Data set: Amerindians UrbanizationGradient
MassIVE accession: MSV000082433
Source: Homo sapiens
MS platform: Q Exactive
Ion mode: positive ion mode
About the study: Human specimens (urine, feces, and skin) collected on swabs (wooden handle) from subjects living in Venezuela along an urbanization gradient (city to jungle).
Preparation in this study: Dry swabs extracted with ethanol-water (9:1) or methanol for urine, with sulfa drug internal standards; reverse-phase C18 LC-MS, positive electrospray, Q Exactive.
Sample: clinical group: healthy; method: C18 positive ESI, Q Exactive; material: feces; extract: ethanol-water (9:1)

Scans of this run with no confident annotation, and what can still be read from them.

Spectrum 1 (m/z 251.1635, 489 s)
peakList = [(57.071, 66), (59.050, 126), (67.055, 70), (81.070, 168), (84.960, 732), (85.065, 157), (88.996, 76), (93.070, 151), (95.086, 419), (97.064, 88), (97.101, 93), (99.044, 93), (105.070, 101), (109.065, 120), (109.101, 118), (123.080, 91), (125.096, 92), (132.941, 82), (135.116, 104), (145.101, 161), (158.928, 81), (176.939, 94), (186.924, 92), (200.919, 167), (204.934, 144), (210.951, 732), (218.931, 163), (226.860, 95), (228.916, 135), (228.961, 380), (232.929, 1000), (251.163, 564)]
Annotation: Ion formula probably C15H23O3+. A better scan would help confirm this.

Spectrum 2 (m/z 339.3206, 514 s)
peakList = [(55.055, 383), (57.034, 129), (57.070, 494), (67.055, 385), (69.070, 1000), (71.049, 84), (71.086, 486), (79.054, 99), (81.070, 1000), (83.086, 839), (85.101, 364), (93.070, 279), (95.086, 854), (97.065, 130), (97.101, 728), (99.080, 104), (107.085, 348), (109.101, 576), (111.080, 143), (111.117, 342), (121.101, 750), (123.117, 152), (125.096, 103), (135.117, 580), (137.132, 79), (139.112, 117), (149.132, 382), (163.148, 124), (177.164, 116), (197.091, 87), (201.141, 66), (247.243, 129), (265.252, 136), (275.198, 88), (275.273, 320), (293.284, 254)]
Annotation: Small ions: 137.132 C10H17+, 123.117 C9H15+, 111.117 C8H15+, 109.101 C8H13+, 107.085 C8H11+, 97.101 C7H13+, 95.086 C7H11+, 93.070 C7H9+, 85.101 C6H13+, 83.086 C6H11+, 81.070 C6H9+, 79.054 C6H7+, 71.086 C5H11+, 69.070 C5H9+, 67.055 C5H7+, 57.070 C4H9+, 57.034 C3H5O+, 55.055 C4H7+. No confident formula. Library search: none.

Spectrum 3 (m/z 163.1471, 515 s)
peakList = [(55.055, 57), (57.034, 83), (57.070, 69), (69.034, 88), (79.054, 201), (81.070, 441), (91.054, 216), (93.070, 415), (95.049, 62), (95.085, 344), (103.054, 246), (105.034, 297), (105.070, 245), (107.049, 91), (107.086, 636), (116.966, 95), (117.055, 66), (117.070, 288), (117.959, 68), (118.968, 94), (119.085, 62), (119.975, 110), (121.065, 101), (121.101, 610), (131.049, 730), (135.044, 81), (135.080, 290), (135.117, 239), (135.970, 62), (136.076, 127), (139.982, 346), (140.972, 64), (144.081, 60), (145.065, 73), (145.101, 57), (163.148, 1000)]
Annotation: Ion formula C12H19+; adduct and structure open. (p = 0.96).
Peak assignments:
- 163.148 = C12H19+ (precursor)
- 119.085 = C9H11+ loss of C3H8
- 107.086 = C8H11+ loss of C4H8
- 105.070 = C8H9+ loss of C4H10
- 95.085 = C7H11+ loss of C5H8
- 93.070 = C7H9+ loss of C5H10
- 91.054 = C7H7+ loss of C5H12
- 81.070 = C6H9+ loss of C6H10
- 79.054 = C6H7+ loss of C6H12
- 57.070 = C4H9+
- 55.055 = C4H7+

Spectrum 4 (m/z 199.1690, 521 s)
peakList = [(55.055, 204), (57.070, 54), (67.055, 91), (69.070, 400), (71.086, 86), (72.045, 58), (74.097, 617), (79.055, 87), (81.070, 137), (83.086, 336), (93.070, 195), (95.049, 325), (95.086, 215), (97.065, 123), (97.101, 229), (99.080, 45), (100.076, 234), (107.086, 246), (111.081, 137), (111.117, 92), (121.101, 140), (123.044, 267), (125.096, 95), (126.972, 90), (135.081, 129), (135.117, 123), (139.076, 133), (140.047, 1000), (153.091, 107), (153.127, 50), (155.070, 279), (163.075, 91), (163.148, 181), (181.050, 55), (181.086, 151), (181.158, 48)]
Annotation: Ion formula C12H23O2+; adduct and structure open. (p = 0.99).
Peak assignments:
- 181.158 = C12H21O+ loss of H2O
- 163.148 = C12H19+ loss of 2 H2O
- 153.127 = C10H17O+ loss of C2H6O
- 125.096 = C8H13O+ loss of C4H10O
- 111.117 = C8H15+ loss of C4H8O2
- 111.081 = C7H11O+ loss of C5H12O
- 107.086 = C8H11+ loss of C4H12O2
- 99.080 = C6H11O+
- 97.101 = C7H13+
- 97.065 = C6H9O+
- 95.086 = C7H11+
- 95.049 = C6H7O+
- 93.070 = C7H9+
- 83.086 = C6H11+
- 81.070 = C6H9+
- 79.055 = C6H7+
- 71.086 = C5H11+
- 69.070 = C5H9+
- 67.055 = C5H7+
- 57.070 = C4H9+
- 55.055 = C4H7+
Candidates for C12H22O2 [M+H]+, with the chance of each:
- 5-Dodecanolide, CCCCCCCC1CCCC(=O)O1, p=0.10
- not listed, p=0.90

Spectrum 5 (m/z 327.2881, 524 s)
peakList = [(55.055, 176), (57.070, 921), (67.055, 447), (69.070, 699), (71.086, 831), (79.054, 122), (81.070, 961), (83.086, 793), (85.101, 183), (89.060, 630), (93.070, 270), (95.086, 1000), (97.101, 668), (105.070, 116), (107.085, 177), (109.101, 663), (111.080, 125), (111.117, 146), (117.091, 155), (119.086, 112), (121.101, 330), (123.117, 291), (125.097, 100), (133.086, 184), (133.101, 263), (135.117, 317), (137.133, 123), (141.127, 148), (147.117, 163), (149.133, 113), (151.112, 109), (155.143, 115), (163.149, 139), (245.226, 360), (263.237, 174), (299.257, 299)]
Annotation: A weak lead: MG 17:0, C20H40O4, [M+H-H2O]+. (p = 0.54).
Peak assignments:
- 299.257 = C18H35O3+ loss of C2H4
- 263.237 = C18H31O+ loss of C2H8O2
- 245.226 = C18H29+ loss of C2H10O3
- 163.149 = C12H19+
- 155.143 = C10H19O+
- 151.112 = C10H15O+
- 149.133 = C11H17+
- 147.117 = C11H15+
- 141.127 = C9H17O+
- 137.133 = C10H17+
- 125.097 = C8H13O+
- 123.117 = C9H15+
- 119.086 = C9H11+
- 117.091 = C6H13O2+
- 111.117 = C8H15+
- 111.080 = C7H11O+
- 109.101 = C8H13+
- 107.085 = C8H11+
- 105.070 = C8H9+
- 97.101 = C7H13+
- 95.086 = C7H11+
- 93.070 = C7H9+
- 85.101 = C6H13+
- 83.086 = C6H11+
- 81.070 = C6H9+
- 79.054 = C6H7+
- 71.086 = C5H11+
- 69.070 = C5H9+
- 67.055 = C5H7+
- 57.070 = C4H9+
- 55.055 = C4H7+

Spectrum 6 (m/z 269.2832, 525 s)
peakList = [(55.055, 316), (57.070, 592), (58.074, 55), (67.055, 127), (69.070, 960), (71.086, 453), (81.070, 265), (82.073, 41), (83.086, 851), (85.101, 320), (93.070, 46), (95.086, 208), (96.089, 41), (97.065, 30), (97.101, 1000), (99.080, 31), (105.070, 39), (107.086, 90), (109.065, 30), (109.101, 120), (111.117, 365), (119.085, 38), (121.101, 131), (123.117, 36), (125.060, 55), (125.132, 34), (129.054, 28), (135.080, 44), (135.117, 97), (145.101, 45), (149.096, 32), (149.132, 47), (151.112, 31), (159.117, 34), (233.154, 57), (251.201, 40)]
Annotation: A weak lead: FOH 18:1, C18H36O, [M+H]+. (p = 0.62).
Peak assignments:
- 111.117 = C8H15+
- 109.101 = C8H13+
- 97.101 = C7H13+
- 95.086 = C7H11+
- 85.101 = C6H13+
- 83.086 = C6H11+
- 81.070 = C6H9+
- 71.086 = C5H11+
- 69.070 = C5H9+
- 67.055 = C5H7+
- 57.070 = C4H9+
- 55.055 = C4H7+

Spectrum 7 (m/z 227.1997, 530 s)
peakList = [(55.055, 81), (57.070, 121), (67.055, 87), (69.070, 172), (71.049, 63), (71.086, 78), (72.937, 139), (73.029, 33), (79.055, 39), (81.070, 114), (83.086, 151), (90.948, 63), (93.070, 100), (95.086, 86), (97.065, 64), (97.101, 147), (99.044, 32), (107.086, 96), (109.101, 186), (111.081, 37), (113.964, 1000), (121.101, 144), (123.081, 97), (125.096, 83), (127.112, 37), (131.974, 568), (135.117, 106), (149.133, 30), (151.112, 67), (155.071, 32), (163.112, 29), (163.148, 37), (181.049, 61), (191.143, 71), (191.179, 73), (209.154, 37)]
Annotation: C14H27O2+; most likely C14H26O2 as [M+H]+. No structure assigned. Some main peaks are unassigned, so the spectrum may be mixed.

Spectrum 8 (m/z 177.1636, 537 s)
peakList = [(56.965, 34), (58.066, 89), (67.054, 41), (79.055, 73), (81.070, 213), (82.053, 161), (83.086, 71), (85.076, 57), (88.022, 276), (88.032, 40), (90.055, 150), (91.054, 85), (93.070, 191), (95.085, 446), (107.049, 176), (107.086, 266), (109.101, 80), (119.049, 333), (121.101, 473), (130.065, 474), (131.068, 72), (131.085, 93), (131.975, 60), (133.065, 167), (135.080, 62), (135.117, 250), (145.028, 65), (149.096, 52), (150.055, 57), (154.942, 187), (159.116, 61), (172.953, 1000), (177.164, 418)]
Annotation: Ion formula probably C13H21+. Some main peaks are unassigned, so the spectrum may be mixed.

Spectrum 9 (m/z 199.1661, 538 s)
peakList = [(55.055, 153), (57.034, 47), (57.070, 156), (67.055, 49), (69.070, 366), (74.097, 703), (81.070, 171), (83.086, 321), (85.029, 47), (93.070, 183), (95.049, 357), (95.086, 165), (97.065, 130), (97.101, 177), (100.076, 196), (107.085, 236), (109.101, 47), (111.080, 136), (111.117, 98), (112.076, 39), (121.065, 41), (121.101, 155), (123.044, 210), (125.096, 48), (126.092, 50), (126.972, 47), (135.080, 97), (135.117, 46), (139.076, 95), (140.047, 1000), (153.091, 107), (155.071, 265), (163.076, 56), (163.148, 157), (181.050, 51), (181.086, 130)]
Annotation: No confident formula. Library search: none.

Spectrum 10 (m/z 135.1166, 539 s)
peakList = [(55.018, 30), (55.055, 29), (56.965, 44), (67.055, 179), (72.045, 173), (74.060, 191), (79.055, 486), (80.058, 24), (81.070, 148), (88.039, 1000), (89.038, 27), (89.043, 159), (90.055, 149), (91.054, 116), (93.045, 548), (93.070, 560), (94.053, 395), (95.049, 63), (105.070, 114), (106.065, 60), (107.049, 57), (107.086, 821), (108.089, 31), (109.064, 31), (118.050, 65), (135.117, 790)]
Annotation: Ion formula C10H15+; adduct and structure open.
